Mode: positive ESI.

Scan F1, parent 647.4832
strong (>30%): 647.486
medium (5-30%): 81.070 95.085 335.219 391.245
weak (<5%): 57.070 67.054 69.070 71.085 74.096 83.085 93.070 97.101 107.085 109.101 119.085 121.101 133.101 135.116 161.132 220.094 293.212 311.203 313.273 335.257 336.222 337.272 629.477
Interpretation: C37H68NaO7+; most likely C37H68O7 as [M+Na]+. No structure assigned. This ion alone may not settle the call. (p = 0.76). It comes off at 9.6 min.
Annotated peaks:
- 57.070: C4H9+
- 67.054: C5H7+
- 69.070: C5H9+
- 71.085: C5H11+
- 81.070: C6H9+
- 83.085: C6H11+
- 93.070: C7H9+
- 95.085: C7H11+
- 97.101: C7H13+
- 107.085: C8H11+
- 109.101: C8H13+
- 119.085: C9H11+
- 133.101: C10H13+
- 135.116: C10H15+
- 161.132: C12H17+
- 313.273: C19H37O3+
- 335.219: C18H32NaO4+
- 335.257: C21H35O3+
- 337.272: C21H37O3+
- 391.245: C21H36NaO5+
- 647.486: C37H68NaO7+ (precursor)

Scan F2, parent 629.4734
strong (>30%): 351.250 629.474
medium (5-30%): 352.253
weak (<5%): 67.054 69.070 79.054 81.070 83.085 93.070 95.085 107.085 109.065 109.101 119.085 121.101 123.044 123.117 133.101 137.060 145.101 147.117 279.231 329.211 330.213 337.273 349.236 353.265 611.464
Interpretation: Best ion formula, uncertain: C37H66NaO6+. It comes off at 9.5 min.
Annotated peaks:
- 81.070: C6H9+
- 95.085: C7H11+
- 351.250: C19H36NaO4+
- 629.474: C37H66NaO6+ (precursor)

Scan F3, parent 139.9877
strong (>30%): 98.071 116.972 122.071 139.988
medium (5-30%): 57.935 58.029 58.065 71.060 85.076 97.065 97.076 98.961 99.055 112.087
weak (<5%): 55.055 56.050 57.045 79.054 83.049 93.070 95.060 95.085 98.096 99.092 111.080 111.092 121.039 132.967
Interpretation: Formula: undetermined. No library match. It comes off at 9.5 min.

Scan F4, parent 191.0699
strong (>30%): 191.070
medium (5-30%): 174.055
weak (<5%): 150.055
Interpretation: Reads as calcium adduct ion (CaC5H15N2O3+). This scan alone may not settle the call. (p = 0.73). It comes off at 9.5 min.

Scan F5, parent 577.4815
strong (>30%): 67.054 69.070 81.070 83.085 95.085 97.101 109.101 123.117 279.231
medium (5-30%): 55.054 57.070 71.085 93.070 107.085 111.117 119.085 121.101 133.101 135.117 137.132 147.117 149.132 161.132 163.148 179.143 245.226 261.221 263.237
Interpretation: Best ion formula, uncertain: C36H65O5+. Likely class: Glycerolipids. This scan alone may not settle the call. (p = 0.90). It comes off at 9.6 min.
Annotated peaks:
- 55.054: C4H7+
- 57.070: C4H9+
- 67.054: C5H7+
- 69.070: C5H9+
- 71.085: C5H11+
- 81.070: C6H9+
- 83.085: C6H11+
- 93.070: C7H9+
- 95.085: C7H11+
- 97.101: C7H13+
- 107.085: C8H11+
- 109.101: C8H13+
- 111.117: C8H15+
- 119.085: C9H11+
- 123.117: C9H15+
- 133.101: C10H13+
- 135.117: C10H15+
- 137.132: C10H17+
- 147.117: C11H15+
- 149.132: C11H17+
- 161.132: C12H17+
- 163.148: C12H19+
- 179.143: C12H19O+
- 245.226: C18H29+
- 261.221: C18H29O+
- 263.237: C18H31O+
- 279.231: C18H31O2+

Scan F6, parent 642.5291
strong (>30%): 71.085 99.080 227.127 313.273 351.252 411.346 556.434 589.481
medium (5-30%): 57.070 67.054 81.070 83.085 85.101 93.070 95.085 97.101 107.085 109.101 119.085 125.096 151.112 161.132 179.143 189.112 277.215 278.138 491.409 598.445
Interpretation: Best ion formula, uncertain: C37H72NO7+. (p = 0.81). It comes off at 9.6 min.
Annotated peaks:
- 57.070: C4H9+
- 67.054: C5H7+
- 71.085: C5H11+
- 81.070: C6H9+
- 83.085: C6H11+
- 85.101: C6H13+
- 93.070: C7H9+
- 95.085: C7H11+
- 97.101: C7H13+
- 99.080: C6H11O+
- 107.085: C8H11+
- 109.101: C8H13+
- 119.085: C9H11+
- 125.096: C8H13O+
- 151.112: C10H15O+
- 161.132: C12H17+
- 179.143: C12H19O+
- 189.112: C9H17O4+
- 227.127: C12H19O4+
- 277.215: C18H29O2+
- 278.138: C15H20NO4+
- 313.273: C19H37O3+
- 351.252: C21H35O4+
- 411.346: C25H47O4+
- 589.481: C37H65O5+ loss of 2 H2O + NH3

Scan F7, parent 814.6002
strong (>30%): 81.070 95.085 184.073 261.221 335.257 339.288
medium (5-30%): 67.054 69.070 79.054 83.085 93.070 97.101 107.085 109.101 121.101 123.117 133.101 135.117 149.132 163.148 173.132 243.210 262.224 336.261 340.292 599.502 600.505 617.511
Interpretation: Small ions: 173.132 C13H17+, 163.148 C12H19+, 149.132 C11H17+, 135.117 C10H15+, 133.101 C10H13+, 123.117 C9H15+, 109.101 C8H13+, 107.085 C8H11+, 97.101 C7H13+, 95.085 C7H11+, 93.070 C7H9+, 83.085 C6H11+, 81.070 C6H9+, 79.054 C6H7+, 69.070 C5H9+, 67.054 C5H7+. Formula: undetermined. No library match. It comes off at 9.5 min.

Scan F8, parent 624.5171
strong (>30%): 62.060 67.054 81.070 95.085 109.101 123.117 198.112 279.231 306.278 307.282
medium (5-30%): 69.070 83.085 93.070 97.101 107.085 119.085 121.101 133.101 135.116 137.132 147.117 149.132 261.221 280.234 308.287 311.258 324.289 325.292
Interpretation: Small ions: 149.132 C11H17+, 147.117 C11H15+, 137.132 C10H17+, 135.116 C10H15+, 133.101 C10H13+, 123.117 C9H15+, 119.085 C9H11+, 109.101 C8H13+, 107.085 C8H11+, 97.101 C7H13+, 95.085 C7H11+, 93.070 C7H9+, 83.085 C6H11+, 81.070 C6H9+, 69.070 C5H9+, 67.054 C5H7+, 62.060 C2H8NO+. Formula candidates: C37H70NO6+ 0.37. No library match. It comes off at 9.5 min.

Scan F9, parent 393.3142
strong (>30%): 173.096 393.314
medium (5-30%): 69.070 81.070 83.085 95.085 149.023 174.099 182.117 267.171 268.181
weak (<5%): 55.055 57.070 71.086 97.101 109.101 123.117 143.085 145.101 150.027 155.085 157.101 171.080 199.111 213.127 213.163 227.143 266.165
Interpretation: C28H41O+; most likely C28H40O as [M+H]+. No structure assigned. (p = 0.88). It comes off at 9.6 min.
Annotated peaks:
- 69.070: C5H9+
- 81.070: C6H9+
- 83.085: C6H11+
- 95.085: C7H11+
- 109.101: C8H13+
- 145.101: C11H13+
- 155.085: C12H11+
- 173.096: C12H13O+
- 393.314: C28H41O+ (precursor)
Chance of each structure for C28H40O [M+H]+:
- 0.30 ergosta-4,6,8,22-tetraen-3-one, CC(C)C(C)C=CC(C)C1CCC2C3=C(CCC21C)C1(C)CCC(=O)C=C1C=C3
- 0.03 Cc1c2c(cc3c1CCC1(C)C3CCC1C(C)C=CC(C)C(C)C)CCC(=O)C2 (in silico)
- 0.67 something else

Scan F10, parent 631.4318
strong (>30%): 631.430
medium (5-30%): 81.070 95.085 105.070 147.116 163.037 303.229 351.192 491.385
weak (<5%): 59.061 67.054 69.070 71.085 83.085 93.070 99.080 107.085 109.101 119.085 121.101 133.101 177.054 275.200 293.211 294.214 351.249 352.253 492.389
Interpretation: C39H60NaO5+; most likely C39H60O5 as [M+Na]+. No structure assigned. (p = 0.75). It comes off at 9.6 min.
Annotated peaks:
- 67.054: C5H7+
- 69.070: C5H9+
- 71.085: C5H11+
- 81.070: C6H9+
- 83.085: C6H11+
- 93.070: C7H9+
- 95.085: C7H11+
- 99.080: C6H11O+
- 105.070: C8H9+
- 107.085: C8H11+
- 109.101: C8H13+
- 119.085: C9H11+
- 133.101: C10H13+
- 147.116: C11H15+
- 163.037: C7H8NaO3+
- 177.054: C10H9O3+
- 275.200: C18H27O2+
- 293.211: C18H29O3+
- 303.229: C18H32NaO2+
- 351.192: C21H28NaO3+
- 351.249: C19H36NaO4+
- 491.385: C32H52NaO2+ loss of C7H8O3
- 631.430: C39H60NaO5+ (precursor)

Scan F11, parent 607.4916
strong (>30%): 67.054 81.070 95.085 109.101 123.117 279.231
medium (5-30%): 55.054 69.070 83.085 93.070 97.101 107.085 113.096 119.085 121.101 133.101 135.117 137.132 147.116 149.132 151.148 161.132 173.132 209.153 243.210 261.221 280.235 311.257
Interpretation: Best ion formula, uncertain: C37H67O6+. (p = 0.54). It comes off at 9.4 min.
Annotated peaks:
- 55.054: C4H7+
- 67.054: C5H7+
- 69.070: C5H9+
- 81.070: C6H9+
- 83.085: C6H11+
- 93.070: C7H9+
- 95.085: C7H11+
- 97.101: C7H13+
- 107.085: C8H11+
- 109.101: C8H13+
- 113.096: C7H13O+
- 119.085: C9H11+
- 123.117: C9H15+
- 133.101: C10H13+
- 135.117: C10H15+
- 137.132: C10H17+
- 147.116: C11H15+
- 149.132: C11H17+
- 151.148: C11H19+
- 161.132: C12H17+
- 173.132: C13H17+
- 209.153: C13H21O2+
- 243.210: C18H27+
- 261.221: C18H29O+
- 279.231: C18H31O2+
- 311.257: C19H35O3+

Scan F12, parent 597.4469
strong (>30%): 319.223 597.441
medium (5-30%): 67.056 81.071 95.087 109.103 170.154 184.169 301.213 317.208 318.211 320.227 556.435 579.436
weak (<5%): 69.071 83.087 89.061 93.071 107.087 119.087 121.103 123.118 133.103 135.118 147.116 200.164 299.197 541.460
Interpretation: Precursor loses H2O to 579.436. Small ions: 170.154 C10H20NO+. Formula: undetermined. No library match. It comes off at 9.4 min.

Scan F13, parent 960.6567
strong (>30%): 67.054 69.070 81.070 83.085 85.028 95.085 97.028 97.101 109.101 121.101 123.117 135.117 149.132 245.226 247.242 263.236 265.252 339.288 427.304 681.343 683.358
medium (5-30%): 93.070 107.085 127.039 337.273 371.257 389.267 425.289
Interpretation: Best ion formula, uncertain: C51H94NO15+. (p = 0.59). It comes off at 9.6 min.
Annotated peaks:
- 67.054: C5H7+
- 69.070: C5H9+
- 81.070: C6H9+
- 83.085: C6H11+
- 85.028: C4H5O2+
- 93.070: C7H9+
- 95.085: C7H11+
- 97.028: C5H5O2+
- 97.101: C7H13+
- 107.085: C8H11+
- 109.101: C8H13+
- 123.117: C9H15+
- 127.039: C6H7O3+
- 135.117: C10H15+
- 149.132: C11H17+
- 245.226: C18H29+
- 247.242: C18H31+
- 263.236: C18H31O+
- 265.252: C18H33O+
- 337.273: C21H37O3+
- 339.288: C21H39O3+
- 371.257: C24H35O3+
- 389.267: C24H37O4+
- 425.289: C24H41O6+
- 427.304: C24H43O6+

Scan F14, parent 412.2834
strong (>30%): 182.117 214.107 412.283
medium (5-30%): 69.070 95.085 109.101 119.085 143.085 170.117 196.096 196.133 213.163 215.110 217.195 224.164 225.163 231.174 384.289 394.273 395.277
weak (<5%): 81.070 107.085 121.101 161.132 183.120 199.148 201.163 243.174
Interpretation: Composition C26H38NO3+; not identified further. Likely class: Prenol lipids. (p = 0.99). It comes off at 9.4 min.
Annotated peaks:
- 69.070: C5H9+
- 81.070: C6H9+
- 95.085: C7H11+
- 107.085: C8H11+
- 109.101: C8H13+
- 119.085: C9H11+
- 143.085: C11H11+
- 161.132: C12H17+
- 170.117: C9H16NO2+
- 182.117: C10H16NO2+
- 196.096: C10H14NO3+
- 196.133: C11H18NO2+
- 199.148: C15H19+
- 201.163: C15H21+
- 213.163: C16H21+ loss of C10H17NO3
- 217.195: C16H25+ loss of C10H13NO3
- 224.164: C13H22NO2+ loss of C13H16O
- 225.163: C17H21+ loss of C9H17NO3
- 231.174: C16H23O+ loss of C10H15NO2
- 243.174: C17H23O+ loss of C9H15NO2
- 384.289: C25H38NO2+ loss of CO
- 394.273: C26H36NO2+ loss of H2O
- 412.283: C26H38NO3+ (precursor)

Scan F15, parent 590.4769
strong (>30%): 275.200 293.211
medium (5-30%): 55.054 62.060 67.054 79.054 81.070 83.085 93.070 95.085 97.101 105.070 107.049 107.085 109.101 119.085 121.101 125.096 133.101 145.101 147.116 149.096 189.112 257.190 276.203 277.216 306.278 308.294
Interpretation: Best ion formula, uncertain: C36H64NO5+. This ion alone may not settle the call. (p = 0.70). It comes off at 9.6 min.
Annotated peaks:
- 55.054: C4H7+
- 67.054: C5H7+
- 79.054: C6H7+
- 81.070: C6H9+
- 83.085: C6H11+
- 93.070: C7H9+
- 95.085: C7H11+
- 97.101: C7H13+
- 105.070: C8H9+
- 107.049: C7H7O+
- 107.085: C8H11+
- 109.101: C8H13+
- 119.085: C9H11+
- 125.096: C8H13O+
- 133.101: C10H13+
- 145.101: C11H13+
- 147.116: C11H15+
- 149.096: C10H13O+
- 189.112: C9H17O4+
- 257.190: C18H25O+
- 275.200: C18H27O2+
- 277.216: C18H29O2+
- 293.211: C18H29O3+
- 306.278: C20H36NO+
- 308.294: C20H38NO+

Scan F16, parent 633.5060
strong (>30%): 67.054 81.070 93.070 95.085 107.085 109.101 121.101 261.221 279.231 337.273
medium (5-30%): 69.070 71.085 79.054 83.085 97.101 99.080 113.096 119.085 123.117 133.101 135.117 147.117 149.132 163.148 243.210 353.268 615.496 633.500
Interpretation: Best ion formula, uncertain: C39H69O6+. It comes off at 9.5 min.
Annotated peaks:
- 67.054: C5H7+
- 69.070: C5H9+
- 71.085: C5H11+
- 79.054: C6H7+
- 81.070: C6H9+
- 83.085: C6H11+
- 93.070: C7H9+
- 95.085: C7H11+
- 97.101: C7H13+
- 99.080: C6H11O+
- 107.085: C8H11+
- 109.101: C8H13+
- 113.096: C7H13O+
- 119.085: C9H11+
- 123.117: C9H15+
- 133.101: C10H13+
- 135.117: C10H15+
- 147.117: C11H15+
- 149.132: C11H17+
- 163.148: C12H19+
- 243.210: C18H27+
- 261.221: C18H29O+
- 279.231: C18H31O2+
- 337.273: C21H37O3+
- 353.268: C21H37O4+
- 615.496: C39H67O5+ loss of H2O
- 633.500: C39H69O6+ (precursor)

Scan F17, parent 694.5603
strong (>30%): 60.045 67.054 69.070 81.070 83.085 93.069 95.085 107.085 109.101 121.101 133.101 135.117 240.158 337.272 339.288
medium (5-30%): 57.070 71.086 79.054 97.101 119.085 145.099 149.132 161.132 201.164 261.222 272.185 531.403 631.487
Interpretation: Formula candidates: C41H76NO7+ 0.85. If right, neutral C41H75NO7, [M+H]+. If C41H76NO7+: fragments: 339.288 C21H39O3+, 337.272 C21H37O3+, 272.185 C14H26NO4+, 261.222 C18H29O+, 240.158 C13H22NO3+, 201.164 C15H21+, 161.132 C12H17+, 149.132 C11H17+, 135.117 C10H15+, 133.101 C10H13+, 119.085 C9H11+, 109.101 C8H13+, 107.085 C8H11+, 97.101 C7H13+, 95.085 C7H11+, 93.069 C7H9+, 83.085 C6H11+, 81.070 C6H9+, 79.054 C6H7+, 71.086 C5H11+, 69.070 C5H9+, 67.054 C5H7+, 60.045 C2H6NO+, 57.070 C4H9+. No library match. It comes off at 9.6 min.

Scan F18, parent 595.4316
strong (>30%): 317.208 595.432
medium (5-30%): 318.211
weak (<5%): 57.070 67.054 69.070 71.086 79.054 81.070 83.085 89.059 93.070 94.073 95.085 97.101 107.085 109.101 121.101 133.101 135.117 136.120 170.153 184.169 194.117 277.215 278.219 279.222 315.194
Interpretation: C36H60NaO5+; most likely C36H60O5 as [M+Na]+. No structure assigned. (p = 0.82). It comes off at 9.5 min.
Annotated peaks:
- 81.070: C6H9+
- 95.085: C7H11+
- 277.215: C18H29O2+
- 317.208: C18H30NaO3+
- 595.432: C36H60NaO5+ (precursor)

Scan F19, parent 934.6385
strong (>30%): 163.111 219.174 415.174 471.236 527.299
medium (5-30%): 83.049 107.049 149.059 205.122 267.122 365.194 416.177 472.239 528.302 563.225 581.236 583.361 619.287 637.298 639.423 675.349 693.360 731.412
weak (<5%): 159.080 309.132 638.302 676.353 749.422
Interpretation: Likely CC(C)(C)c1cc(CCC(=O)OCC(CO)(COC(=O)CCc2cc(C(C)(C)C)c(O)c(C(C)(C)C)c2)COC(=O)CCc2cc(C(C)(C)C)c(O)c(C(C)(C)C)c2)cc(C(C)(C)C)c1O (C56H84O10, [M+NH4]+). (p = 0.75). It comes off at 9.6 min.
Annotated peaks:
- 83.049: C5H7O+
- 107.049: C7H7O+ hydroxybenzyl
- 149.059: C9H9O2+
- 159.080: C11H11O+
- 163.111: C11H15O+
- 205.122: C13H17O2+
- 219.174: C15H23O+ (*Cc1cc(C(C)(C)C)c(O)c(C(C)(C)C)c1)
- 267.122: C14H19O5+
- 309.132: C16H21O6+
- 365.194: C20H29O6+
- 415.174: C23H27O7+
- 471.236: C27H35O7+
- 527.299: C31H43O7+
- 581.236: C32H37O10+
- 583.361: C35H51O7+
- 637.298: C36H45O10+
- 639.423: C39H59O7+
- 693.360: C40H53O10+
- 749.422: C44H61O10+ loss of C12H27N
Chance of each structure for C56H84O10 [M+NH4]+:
- 0.75 CC(C)(C)c1cc(CCC(=O)OCC(CO)(COC(=O)CCc2cc(C(C)(C)C)c(O)c(C(C)(C)C)c2)COC(=O)CCc2cc(C(C)(C)C)c(O)c(C(C)(C)C)c2)cc(C(C)(C)C)c1O
- 0.25 something else

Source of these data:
Sample origin: Alternaria
MS platform: Q Exactive
Material: fungal culture extract
Method: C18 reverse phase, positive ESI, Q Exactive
Time: 3 weeks
Extract: ethyl acetate
Project: Chemical and Genetic Fungal Diversity
